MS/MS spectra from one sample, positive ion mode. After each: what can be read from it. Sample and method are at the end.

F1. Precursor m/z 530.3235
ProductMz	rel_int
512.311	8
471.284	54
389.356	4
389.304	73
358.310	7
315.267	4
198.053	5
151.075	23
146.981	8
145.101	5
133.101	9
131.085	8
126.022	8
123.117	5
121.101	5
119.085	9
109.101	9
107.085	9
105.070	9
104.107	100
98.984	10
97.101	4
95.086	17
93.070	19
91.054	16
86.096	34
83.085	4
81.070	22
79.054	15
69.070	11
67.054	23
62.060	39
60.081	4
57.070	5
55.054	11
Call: Losses from the precursor: C2H8NO4P to 389.304. Fragment formulas: 389.304 C25H41O3+, 104.107 C5H14NO+, 62.060 C2H8NO+. Tentatively the lipid LPE 22:4 (C27H48NO7P, [M+H]+). Observed at 7.9 min.

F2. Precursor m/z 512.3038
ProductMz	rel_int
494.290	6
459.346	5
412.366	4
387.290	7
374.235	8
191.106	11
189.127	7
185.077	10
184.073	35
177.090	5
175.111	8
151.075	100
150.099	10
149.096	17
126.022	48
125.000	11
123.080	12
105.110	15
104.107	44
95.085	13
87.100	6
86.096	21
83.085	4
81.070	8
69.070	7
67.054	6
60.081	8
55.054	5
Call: Low-mass fragments fit 149.096 C10H13O+, 123.080 C8H11O+, 104.107 C5H14NO+, 95.085 C7H11+, 86.096 C5H12N+, 81.070 C6H9+, 69.070 C5H9+, 60.081 C3H10N+. Possible markers: 104.107 (choline). Formula: undetermined. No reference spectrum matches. Observed at 7.9 min.

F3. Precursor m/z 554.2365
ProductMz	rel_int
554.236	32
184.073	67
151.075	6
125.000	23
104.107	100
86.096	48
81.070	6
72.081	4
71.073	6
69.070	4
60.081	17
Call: Low-mass fragments fit 104.107 C5H14NO+, 86.096 C5H12N+, 81.070 C6H9+, 60.081 C3H10N+. Possible markers: 104.107 (choline). Candidate ion formulas, none certain: C23H41NO12P+ (score 0.80, explains 97%). Top candidate: [M+H]+ of C23H40NO12P. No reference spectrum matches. Observed at 6.7 min.

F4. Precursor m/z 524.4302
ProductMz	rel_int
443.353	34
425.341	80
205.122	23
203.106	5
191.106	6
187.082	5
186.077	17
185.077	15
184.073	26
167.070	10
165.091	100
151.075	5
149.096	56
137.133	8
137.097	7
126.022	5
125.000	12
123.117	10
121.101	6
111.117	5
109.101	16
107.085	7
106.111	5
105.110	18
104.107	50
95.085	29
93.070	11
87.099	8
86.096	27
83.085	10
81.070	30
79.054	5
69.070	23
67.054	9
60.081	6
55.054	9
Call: Main product ions: 425.341 C29H45O2+, 165.091 C10H13O2+. Best ion formula, uncertain: C31H58NO5+. Observed at 7.5 min.

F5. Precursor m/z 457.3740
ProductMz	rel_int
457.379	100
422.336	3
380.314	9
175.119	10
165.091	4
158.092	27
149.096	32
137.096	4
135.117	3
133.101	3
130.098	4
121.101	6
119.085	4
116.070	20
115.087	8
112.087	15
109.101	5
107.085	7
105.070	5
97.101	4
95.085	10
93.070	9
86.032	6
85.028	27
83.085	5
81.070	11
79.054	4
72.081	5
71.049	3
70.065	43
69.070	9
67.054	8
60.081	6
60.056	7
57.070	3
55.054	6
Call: Low-mass fragments fit 158.092 C6H12N3O2+, 149.096 C10H13O+, 116.070 C5H10NO2+, 112.087 C5H10N3+, 95.085 C7H11+, 85.028 C4H5O2+, 81.070 C6H9+, 70.065 C4H8N+. Possible markers: 85.028 (the acylcarnitine marker), 70.065 (proline immonium). Candidate ion formulas, none certain: C24H49N4O4+ (score 0.38, explains 97%). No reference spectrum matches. Observed at 6.2 min.

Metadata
Source: Mus musculus
Acquired on: Q Exactive
Project: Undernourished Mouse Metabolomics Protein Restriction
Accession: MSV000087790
